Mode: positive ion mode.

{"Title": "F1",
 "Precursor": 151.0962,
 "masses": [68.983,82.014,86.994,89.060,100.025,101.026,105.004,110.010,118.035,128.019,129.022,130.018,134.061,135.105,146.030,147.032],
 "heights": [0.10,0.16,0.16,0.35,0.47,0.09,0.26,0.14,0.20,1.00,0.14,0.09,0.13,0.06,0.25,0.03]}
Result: Ion formula C6H15O4+; adduct and structure open. Observed at 10.8 min.

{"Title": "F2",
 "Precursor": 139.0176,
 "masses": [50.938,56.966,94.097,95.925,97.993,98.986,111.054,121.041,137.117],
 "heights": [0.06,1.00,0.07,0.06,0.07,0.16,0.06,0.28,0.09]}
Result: Probably not a sample metabolite as such: calcium adduct ion, CaC4H7N2O+. A better scan would help confirm this. Observed at 10.5 min.

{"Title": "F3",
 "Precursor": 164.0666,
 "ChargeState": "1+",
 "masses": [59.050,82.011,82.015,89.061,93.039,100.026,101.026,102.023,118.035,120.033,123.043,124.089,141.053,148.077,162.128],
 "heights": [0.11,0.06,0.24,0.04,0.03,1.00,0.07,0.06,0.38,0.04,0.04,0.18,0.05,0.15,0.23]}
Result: Probably not a sample metabolite as such: magnesium adduct ion, MgC6H10N3O+. A better scan would help confirm this. Observed at 10.8 min.

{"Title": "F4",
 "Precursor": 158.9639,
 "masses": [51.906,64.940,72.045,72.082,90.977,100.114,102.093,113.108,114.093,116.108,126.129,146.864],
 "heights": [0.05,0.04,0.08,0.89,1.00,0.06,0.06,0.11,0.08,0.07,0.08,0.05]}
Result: Unknown. Observed at 10.7 min.

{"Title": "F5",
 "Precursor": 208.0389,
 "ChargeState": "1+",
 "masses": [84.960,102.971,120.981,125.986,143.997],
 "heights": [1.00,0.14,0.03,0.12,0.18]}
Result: Probably not a sample metabolite as such: calcium adduct ion, CaC7H10N3O2+. Observed at 10.7 min.

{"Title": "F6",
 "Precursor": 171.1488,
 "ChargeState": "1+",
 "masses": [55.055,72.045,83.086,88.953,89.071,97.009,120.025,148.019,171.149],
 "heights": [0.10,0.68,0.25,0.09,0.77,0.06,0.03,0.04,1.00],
 "label": ["C4H7+","C3H6NO+ loss of C6H13N","C6H11+ loss of C3H8N2O","","C3H9N2O+ loss of C6H10","","","","precursor"]}
Result: Tentatively 3-Cyclohexyl-1,1-dimethylurea, CN(C)C(=O)NC1CCCCC1 (C9H18N2O, [M+H]+). Observed at 10.8 min.
Structure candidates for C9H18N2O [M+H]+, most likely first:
0.50 3-Cyclohexyl-1,1-dimethylurea, CN(C)C(=O)NC1CCCCC1
0.50 something else

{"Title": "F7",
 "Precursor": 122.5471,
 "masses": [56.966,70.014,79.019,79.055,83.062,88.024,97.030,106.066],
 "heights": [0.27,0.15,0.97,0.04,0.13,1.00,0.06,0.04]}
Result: Not annotated. Observed at 10.8 min.

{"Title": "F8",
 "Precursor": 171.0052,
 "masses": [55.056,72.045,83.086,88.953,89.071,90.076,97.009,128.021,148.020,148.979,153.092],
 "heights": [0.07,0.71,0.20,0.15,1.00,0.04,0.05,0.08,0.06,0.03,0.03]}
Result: No annotation. Observed at 10.8 min.

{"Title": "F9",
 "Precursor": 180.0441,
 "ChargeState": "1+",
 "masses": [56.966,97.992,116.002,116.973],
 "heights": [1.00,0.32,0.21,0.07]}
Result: Probably not a sample metabolite as such: calcium adduct ion, CaC6H10N3O+. Observed at 10.6 min.

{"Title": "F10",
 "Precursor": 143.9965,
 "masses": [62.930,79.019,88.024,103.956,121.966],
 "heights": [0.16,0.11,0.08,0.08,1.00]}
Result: Likely inorganic or metal-containing ion. Observed at 10.8 min.

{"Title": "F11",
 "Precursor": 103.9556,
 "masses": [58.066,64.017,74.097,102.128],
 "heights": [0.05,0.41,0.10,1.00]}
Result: Unassigned. Observed at 10.6 min.

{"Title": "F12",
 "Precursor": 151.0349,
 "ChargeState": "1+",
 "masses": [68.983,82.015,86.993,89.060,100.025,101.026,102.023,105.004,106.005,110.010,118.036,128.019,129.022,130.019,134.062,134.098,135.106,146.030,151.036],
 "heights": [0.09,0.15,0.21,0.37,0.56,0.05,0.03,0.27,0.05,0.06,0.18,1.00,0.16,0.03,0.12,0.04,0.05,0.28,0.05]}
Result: Probably not a sample metabolite as such: magnesium adduct ion, MgC5H7N2O2+. Observed at 10.5 min.

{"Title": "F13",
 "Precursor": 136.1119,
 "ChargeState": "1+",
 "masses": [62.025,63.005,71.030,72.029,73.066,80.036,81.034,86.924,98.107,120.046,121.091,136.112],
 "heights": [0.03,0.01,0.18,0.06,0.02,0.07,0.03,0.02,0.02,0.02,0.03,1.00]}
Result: Ion formula C9H14N+; adduct and structure open. Observed at 10.6 min.

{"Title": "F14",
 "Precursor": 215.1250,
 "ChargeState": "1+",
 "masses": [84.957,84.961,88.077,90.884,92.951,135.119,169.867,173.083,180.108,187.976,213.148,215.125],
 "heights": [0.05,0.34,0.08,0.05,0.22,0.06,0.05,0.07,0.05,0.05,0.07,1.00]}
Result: Low-mass fragments fit 135.119 C10H15+. Observed at 10.7 min.

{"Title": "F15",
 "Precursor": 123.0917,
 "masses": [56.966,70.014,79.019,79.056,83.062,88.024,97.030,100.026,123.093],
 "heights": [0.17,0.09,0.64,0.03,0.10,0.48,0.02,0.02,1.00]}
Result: Ion formula probably C7H11N2+. This spectrum alone may not be enough to confirm it. Observed at 10.6 min.

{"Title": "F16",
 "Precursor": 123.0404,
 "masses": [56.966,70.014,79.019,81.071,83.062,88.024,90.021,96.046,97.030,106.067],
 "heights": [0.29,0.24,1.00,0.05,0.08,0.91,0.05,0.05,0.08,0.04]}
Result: No confident match or formula. Observed at 10.8 min.

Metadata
Organism listed for the study: Law enforcement seizures, Powder
Preparation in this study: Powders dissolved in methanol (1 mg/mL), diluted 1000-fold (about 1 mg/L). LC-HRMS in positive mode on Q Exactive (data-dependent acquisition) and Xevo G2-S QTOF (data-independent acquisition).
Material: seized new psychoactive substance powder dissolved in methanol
Extract: methanol
Data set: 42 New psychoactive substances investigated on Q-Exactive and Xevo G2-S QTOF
